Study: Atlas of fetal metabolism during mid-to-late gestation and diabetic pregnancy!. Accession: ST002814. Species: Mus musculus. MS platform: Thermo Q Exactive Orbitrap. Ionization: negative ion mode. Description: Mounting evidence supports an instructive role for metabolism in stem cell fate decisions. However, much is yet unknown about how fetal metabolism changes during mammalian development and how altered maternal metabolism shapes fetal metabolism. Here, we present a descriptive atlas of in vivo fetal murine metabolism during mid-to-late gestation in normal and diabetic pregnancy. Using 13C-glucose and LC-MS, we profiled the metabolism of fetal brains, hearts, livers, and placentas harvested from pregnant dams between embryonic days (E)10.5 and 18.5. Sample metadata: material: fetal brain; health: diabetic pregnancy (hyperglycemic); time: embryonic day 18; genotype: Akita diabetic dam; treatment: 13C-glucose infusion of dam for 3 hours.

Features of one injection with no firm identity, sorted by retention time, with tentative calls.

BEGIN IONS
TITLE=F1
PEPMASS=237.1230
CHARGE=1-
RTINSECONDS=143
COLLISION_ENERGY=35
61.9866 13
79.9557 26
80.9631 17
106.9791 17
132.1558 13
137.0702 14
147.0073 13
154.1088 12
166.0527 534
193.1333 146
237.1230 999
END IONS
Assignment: Tentative composition C12H17N2O3-. This scan alone may not settle the call.

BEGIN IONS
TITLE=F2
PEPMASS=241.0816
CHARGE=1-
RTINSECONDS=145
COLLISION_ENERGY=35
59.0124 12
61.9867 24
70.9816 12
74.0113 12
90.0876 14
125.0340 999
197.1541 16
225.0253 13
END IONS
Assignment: Likely Thymidine, Cc1cn(C2CC(O)C(CO)O2)c(=O)[nH]c1=O (C10H14N2O5, [M-H]-).

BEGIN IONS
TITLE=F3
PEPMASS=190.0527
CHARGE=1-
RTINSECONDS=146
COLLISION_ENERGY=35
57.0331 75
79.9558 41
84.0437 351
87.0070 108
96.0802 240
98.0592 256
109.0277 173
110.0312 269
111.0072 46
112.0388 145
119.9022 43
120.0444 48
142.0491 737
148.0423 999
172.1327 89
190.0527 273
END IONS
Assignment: Mass differences fit C2H2O to 148.0423, CH4S to 142.0491.

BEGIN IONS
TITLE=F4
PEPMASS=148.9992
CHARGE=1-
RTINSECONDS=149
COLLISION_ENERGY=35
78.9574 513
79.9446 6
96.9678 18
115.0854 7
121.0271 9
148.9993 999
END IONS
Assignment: Tentative composition C4H6O4P-. This scan alone may not settle the call.

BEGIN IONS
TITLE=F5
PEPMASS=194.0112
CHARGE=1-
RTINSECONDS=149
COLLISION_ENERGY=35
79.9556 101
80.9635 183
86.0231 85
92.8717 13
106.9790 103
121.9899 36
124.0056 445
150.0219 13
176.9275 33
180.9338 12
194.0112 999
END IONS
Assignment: Ion C5H8NO5S-, likely [M-H]- of C5H9NO5S; structure open.

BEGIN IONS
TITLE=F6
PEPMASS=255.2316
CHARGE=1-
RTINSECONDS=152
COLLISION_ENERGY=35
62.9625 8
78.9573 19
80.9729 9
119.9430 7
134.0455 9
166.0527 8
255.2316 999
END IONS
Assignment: Ion formula C16H31O2-; adduct and structure open.

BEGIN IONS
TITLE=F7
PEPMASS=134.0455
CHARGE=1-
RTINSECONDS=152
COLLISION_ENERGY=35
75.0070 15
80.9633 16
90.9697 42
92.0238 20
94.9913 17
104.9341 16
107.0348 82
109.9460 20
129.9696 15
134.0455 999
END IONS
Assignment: Ion formula C4H8NO4-; adduct and structure open. This scan alone may not settle the call.

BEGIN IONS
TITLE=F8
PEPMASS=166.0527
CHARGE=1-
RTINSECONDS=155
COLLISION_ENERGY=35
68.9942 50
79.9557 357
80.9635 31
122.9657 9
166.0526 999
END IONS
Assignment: Reads as inorganic or metal-containing ion. This scan alone may not settle the call.

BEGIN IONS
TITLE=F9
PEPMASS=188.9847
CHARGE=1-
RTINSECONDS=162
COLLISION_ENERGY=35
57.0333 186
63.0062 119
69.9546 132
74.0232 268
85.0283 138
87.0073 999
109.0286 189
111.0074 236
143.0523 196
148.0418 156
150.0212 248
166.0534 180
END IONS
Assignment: Ion formula C6H5O5S-; adduct and structure open. This scan alone may not settle the call. The spectrum may be mixed.

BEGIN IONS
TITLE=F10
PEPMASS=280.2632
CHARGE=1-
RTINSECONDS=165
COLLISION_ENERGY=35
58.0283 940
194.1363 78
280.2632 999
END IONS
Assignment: Ion formula C18H34NO-; adduct and structure open. This scan alone may not settle the call.

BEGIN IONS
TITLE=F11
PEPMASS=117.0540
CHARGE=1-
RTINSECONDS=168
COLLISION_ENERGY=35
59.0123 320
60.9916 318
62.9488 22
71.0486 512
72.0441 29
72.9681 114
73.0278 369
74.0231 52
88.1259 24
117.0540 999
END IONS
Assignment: Mass differences fit CH2O2 to 71.0486, C4H8 to 60.9916.

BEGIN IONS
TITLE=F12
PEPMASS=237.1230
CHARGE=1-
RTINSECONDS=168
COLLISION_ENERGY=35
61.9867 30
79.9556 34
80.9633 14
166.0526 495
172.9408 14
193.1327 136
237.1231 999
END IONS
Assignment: Tentative composition C12H17N2O3-. This scan alone may not settle the call.

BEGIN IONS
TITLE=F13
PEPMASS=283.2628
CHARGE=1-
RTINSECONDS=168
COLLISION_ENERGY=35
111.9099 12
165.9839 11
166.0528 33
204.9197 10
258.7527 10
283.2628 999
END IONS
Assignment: Tentative composition C18H35O2-.

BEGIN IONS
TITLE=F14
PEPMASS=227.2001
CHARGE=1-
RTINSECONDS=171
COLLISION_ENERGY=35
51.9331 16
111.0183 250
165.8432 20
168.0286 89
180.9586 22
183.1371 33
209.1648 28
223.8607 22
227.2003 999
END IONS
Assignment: Tentative composition C14H27O2-. This scan alone may not settle the call.

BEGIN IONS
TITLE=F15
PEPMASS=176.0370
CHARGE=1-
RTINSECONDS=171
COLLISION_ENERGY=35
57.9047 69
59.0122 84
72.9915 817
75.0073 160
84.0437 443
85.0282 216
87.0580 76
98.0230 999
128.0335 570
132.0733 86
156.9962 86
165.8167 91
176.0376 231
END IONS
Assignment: Ion formula C6H10NO3S-; adduct and structure open. This scan alone may not settle the call. Much of the strong signal is not assigned to this ion.
